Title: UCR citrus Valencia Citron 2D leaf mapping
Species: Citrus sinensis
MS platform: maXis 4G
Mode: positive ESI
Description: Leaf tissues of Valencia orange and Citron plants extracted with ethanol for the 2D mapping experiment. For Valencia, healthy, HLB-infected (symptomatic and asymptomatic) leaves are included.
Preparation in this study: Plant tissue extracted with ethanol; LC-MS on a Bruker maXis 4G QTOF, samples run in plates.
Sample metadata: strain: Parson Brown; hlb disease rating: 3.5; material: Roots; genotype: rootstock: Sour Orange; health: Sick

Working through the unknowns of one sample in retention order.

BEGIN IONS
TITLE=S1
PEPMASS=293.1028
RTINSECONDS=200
116.9827 111 C3HO5+ (loss of C12H16O)
123.0419 96
130.0819 111
134.0561 77
141.0314 92
157.0697 130
175.0318 100
189.0548 145 C11H9O3+ (loss of C4H8O3)
190.0549 80
193.0829 119
203.1817 134
206.0480 73
210.0794 122
217.0458 126
217.0717 77 C9H13O6+ (loss of C6H4)
221.0444 421 C11H9O5+ (loss of C4H8O)
223.1492 96
229.0832 77
230.0886 80
233.0816 999 C13H13O4+ (loss of C2H4O2)
238.1894 77
245.0828 157 C14H13O4+ (loss of CH4O2)
251.0703 429
252.0650 130
253.1032 119
254.8483 100
258.0840 80
265.1097 115
269.0747 234
275.0911 218 C15H15O5+ (loss of H2O)
276.0963 96
278.9129 107
280.1321 96
283.0464 88
284.1117 142
291.1553 84
END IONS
C15H17O6+; most likely C15H16O6 as [M+H]+. No structure assigned. A better scan would help confirm this.
Chance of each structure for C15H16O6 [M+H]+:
- 10% Grandmarin, COc1cc2c(c3oc(=O)ccc13)C(O)C(O)C(C)(C)O2
- 4% CC(C)(O)C1Cc2c(cc3cc(CO)oc(=O)c3c2O)O1
- 86% other

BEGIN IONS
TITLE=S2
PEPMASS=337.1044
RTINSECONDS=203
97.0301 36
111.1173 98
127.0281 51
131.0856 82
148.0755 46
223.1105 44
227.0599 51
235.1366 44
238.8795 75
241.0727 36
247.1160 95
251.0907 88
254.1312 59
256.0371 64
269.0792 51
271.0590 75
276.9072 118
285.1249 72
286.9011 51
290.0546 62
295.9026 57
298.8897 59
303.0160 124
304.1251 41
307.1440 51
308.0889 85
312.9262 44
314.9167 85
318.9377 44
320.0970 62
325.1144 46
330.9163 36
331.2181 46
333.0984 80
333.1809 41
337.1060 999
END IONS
Best ion formula, uncertain: C20H17O5+. A better scan would help confirm this.

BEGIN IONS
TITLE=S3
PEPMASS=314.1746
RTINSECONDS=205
115.0490 48
116.0698 266 C5H10NO2+ (loss of C14H14O)
117.0788 37
124.0437 35
129.0714 94
143.0761 34
149.0627 162
150.0607 52
155.0568 38
155.0852 54 C12H11+ (loss of C7H13NO3)
156.0539 31
157.0660 166 C11H9O+ (loss of C8H15NO2)
158.0743 37
159.0840 34
165.0701 67 C13H9+ (loss of C6H15NO3)
167.0902 37
169.0638 72 C12H9O+ (loss of C7H15NO2)
170.0737 71
171.0815 86 C12H11O+ (loss of C7H13NO2)
171.1184 54
172.0788 34
179.0895 47
181.0871 31
183.0757 35
184.0894 135
199.0530 38
199.1132 999 C14H15O+ (loss of C5H9NO2)
200.1140 215
206.1024 41
253.1102 51
267.0426 54
272.1080 41
283.1104 39
285.0614 34
292.1000 33
301.1224 58
END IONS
Best ion formula, uncertain: C19H24NO3+.

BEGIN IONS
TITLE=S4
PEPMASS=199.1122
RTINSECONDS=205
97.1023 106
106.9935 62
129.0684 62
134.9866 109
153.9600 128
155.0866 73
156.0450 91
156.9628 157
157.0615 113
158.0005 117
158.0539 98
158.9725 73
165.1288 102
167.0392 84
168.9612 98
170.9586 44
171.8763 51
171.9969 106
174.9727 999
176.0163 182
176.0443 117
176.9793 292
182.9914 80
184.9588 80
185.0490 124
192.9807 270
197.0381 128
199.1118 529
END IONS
Best ion formula, uncertain: C14H15O+. Possibly formed in the source. Some main peaks are unassigned, so the spectrum may be mixed.

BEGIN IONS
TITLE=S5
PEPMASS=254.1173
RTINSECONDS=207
95.0502 48 C6H7O+ (loss of C10H9NO)
105.0331 999 C7H5O+ (loss of C9H11NO)
106.0366 157
135.1175 48
143.0866 43 C11H11+ (loss of C5H5NO2)
146.0601 62 C9H8NO+ (loss of C7H8O)
158.0514 50
161.1286 50
165.0292 41
170.9592 35
175.0692 54
200.9267 50
209.0944 74 C15H13O+ (loss of CH3NO)
210.9070 37
214.8950 56
216.9382 31
217.0101 39
221.1143 64
222.9436 33
229.9103 66
230.9298 66
231.9398 37
232.9395 41
234.9467 68
235.9435 108
247.9224 41
254.1198 912 C16H16NO2+ precursor
END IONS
Best ion formula, uncertain: C16H16NO2+.

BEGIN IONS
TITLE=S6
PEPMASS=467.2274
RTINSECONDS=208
95.0503 67 C6H7O+
97.0267 45
105.0207 105
109.0294 89 C6H5O2+
117.0699 91 C9H9+
127.0377 196 C6H7O3+
145.0511 163
145.1027 251
147.1153 211 C11H15+
159.1191 125
161.1371 103
188.0674 57
201.1629 330 C15H21+
203.0493 51
203.1380 50
203.1801 999 C15H23+
204.1797 218
208.0324 65
209.0791 55 C11H13O4+
219.1744 166 C15H23O+
220.1109 57
231.0486 65 C9H11O7+
289.1597 50 C21H21O+ (loss of C3H14O8)
305.0760 62
314.1020 55
323.2154 72
326.3566 58
339.0685 48 C15H15O9+ (loss of C9H20)
369.4048 50
372.8810 77
409.1855 112 C21H29O8+ (loss of C3H6O)
411.1999 62 C21H31O8+ (loss of C3H4O)
455.6515 60
464.1737 57
465.1062 46
467.2289 381 C24H35O9+ precursor
END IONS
Best ion formula, uncertain: C24H35O9+.

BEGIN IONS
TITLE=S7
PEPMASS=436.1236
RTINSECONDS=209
105.0329 56 C7H5O+
231.0511 73 C9H11O7+
274.0695 999 C14H12NO5+ (loss of C6H10O5)
275.0748 223
436.1230 495 C20H22NO10+ precursor
END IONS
C20H22NO10+; most likely C20H21NO10 as [M+H]+. No structure assigned.

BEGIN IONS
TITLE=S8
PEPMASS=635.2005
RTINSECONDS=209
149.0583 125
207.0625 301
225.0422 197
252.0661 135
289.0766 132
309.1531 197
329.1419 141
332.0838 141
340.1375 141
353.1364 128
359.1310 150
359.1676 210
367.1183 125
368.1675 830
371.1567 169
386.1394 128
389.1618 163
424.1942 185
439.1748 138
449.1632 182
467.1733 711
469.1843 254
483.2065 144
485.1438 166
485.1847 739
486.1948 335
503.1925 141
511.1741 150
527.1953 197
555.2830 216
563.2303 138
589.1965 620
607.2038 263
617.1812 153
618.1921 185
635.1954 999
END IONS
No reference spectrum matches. No confident formula. Mass differences fit CO to 607.2038, CH2O2 to 589.1965.

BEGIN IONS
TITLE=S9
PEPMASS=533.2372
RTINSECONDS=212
92.8592 147
141.0710 198 C11H9+
145.0655 165 C10H9O+
147.1138 226
157.0951 158
159.1176 241 C12H15+
161.0533 284
177.0507 144
191.1059 180 C12H15O2+
199.0759 176 C13H11O2+
199.1113 172 C14H15O+
211.0725 180
213.0964 226 C7H17O7+
215.1053 208 C14H15O2+
223.1122 162 C16H15O+
225.0902 201 C15H13O2+
243.1032 223 C15H15O3+
249.1243 320
259.0421 183
259.0951 147 C15H15O4+
263.1330 140
273.1290 198 C20H17O+
307.1710 165 C21H23O2+
339.2043 190
369.1300 158 C21H21O6+ (loss of C7H16O4)
385.1979 169 C23H29O5+ (loss of C5H8O5)
405.1077 201
411.1801 140 C24H27O6+ (loss of C4H10O4)
411.2122 349 C25H31O5+ (loss of C3H6O5)
413.1982 270 C24H29O6+ (loss of C4H8O4)
429.2227 262 C25H33O6+ (loss of C3H4O4)
455.2099 237 C26H31O7+ (loss of C2H6O3)
456.2178 162
473.2068 172
515.2203 255
533.2357 999 C28H37O10+ precursor
END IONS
Best ion formula, uncertain: C28H37O10+. A better scan would help confirm this.
Chance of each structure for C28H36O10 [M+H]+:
- 28% Nomilinic acid, CC(=O)OC(CC(=O)O)C1(C)C(C(C)(C)O)CC(=O)C2(C)C1CCC1(C)C(c3ccoc3)OC(=O)C3OC312
- 4% CC(=O)OC(C)(C)C1C(=O)CC2(C)C(CCC3(C)C(c4ccoc4)OC(=O)C4OC432)C1(C)C(O)CC(=O)O
- 3% CC(=O)OC1CC(=O)OCC12C(C(C)(C)O)CC(O)C1(C)C2CCC2(C)C(c3ccoc3)OC(=O)C3OC321
- 65% other

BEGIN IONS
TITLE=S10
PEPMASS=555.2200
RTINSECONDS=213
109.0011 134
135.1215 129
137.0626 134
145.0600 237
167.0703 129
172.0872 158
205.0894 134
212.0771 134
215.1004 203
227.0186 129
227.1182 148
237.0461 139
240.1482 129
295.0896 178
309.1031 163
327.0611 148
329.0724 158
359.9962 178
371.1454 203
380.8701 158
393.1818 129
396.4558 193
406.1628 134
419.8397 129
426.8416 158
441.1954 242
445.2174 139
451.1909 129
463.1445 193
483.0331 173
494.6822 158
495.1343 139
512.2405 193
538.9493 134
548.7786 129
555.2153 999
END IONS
Best ion formula, uncertain: C28H36NaO10+. A better scan would help confirm this. Some main peaks are unassigned, so the spectrum may be mixed.

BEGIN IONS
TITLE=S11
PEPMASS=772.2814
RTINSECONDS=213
105.0327 162 C7H5O+
175.0386 66 C10H7O3+
207.0637 267 C11H11O4+
224.1071 999 C15H14NO+
225.1089 189
242.1186 578 C15H16NO2+
243.1204 131
369.1163 58 C17H21O9+
END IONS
Best ion formula, uncertain: C38H46NO16+.

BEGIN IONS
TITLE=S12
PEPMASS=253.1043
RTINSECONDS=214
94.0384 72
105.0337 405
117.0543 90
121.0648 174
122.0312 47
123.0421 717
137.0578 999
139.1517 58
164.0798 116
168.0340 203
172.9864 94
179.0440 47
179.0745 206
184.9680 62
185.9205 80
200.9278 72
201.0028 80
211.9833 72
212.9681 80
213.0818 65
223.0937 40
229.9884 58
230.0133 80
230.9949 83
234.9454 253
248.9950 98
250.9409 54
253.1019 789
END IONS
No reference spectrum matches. No confident formula. By mass alone: 117.0543 C5H9O3+.

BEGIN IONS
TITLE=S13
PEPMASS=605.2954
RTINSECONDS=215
85.0280 30
137.1293 39
143.0844 43 C11H11+
156.0696 31
161.1351 33
173.0991 43
177.0493 39
187.1025 39
197.1298 52
207.1112 45
227.1452 36
256.1328 32
289.1125 30
321.1902 59 C15H29O7+
323.2007 139 C22H27O2+
337.2150 89 C23H29O2+
339.1926 34
346.2502 31
365.2101 69 C24H29O3+
376.6703 40
383.2188 330 C24H31O4+
384.2281 60
407.2117 47
408.2170 32
409.2369 46 C26H33O4+ (loss of C6H12O7)
425.2156 36
443.2430 999 C26H35O6+ (loss of C6H10O5)
444.2455 197
489.3640 36
491.6735 33
492.3222 33
508.0544 37
565.2006 40
605.2938 410 C32H45O11+ precursor
END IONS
Best ion formula, uncertain: C32H45O11+.
Chance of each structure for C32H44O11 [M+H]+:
- 22% CC(=O)OC1C(c2ccc(=O)oc2)C2(C)CCC3C(CCC4CC(OC5OC(CO)C(O)C(O)C5O)CCC43C)C23OC13
- 7% CC(=O)OC1CC2(O)C3CCC4=CC(OC5OC(CO)C(O)C(O)C5O)CCC4(C)C3CCC2(C)C1c1ccc(=O)oc1
- 71% other

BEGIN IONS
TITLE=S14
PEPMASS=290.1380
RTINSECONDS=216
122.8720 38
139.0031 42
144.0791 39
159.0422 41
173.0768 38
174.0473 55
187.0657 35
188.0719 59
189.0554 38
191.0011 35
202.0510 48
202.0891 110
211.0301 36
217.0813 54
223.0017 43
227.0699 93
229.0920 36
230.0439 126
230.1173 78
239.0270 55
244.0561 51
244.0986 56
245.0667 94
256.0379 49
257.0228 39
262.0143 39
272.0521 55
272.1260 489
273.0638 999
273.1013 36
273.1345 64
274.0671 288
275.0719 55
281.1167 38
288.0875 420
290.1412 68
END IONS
C16H20NO4+; most likely C16H19NO4 as [M+H]+. No structure assigned. Some main peaks are unassigned, so the spectrum may be mixed.

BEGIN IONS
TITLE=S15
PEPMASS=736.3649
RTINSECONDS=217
115.0513 14
195.9832 14
287.0404 13
340.1308 17
354.6568 28
355.6589 18
376.6697 60
377.1617 16
393.1888 14
411.1988 25
419.2014 18
468.2220 30
470.2541 13
501.2784 18
514.8002 14
550.3203 13
622.5565 18
648.3560 14
664.3428 75
665.3559 20 C34H50N4NaO8+ (loss of CHN3O)
668.6053 17
687.6572 15
687.7037 14
692.0507 14
692.3365 149
693.2043 16
693.3430 60
694.3259 14
695.3432 17 C35H47N6O9+ (loss of H4NNa)
708.3635 19 C34H51N7NaO8+ (loss of CO)
709.3763 20
733.2556 25
733.3480 53
733.8534 39
734.6174 14
736.3632 999 C35H51N7NaO9+ precursor
END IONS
C35H51N7NaO9+; most likely C35H51N7O9 as [M+Na]+. No structure assigned. Likely class: Carboxylic acids and derivatives. A better scan would help confirm this.
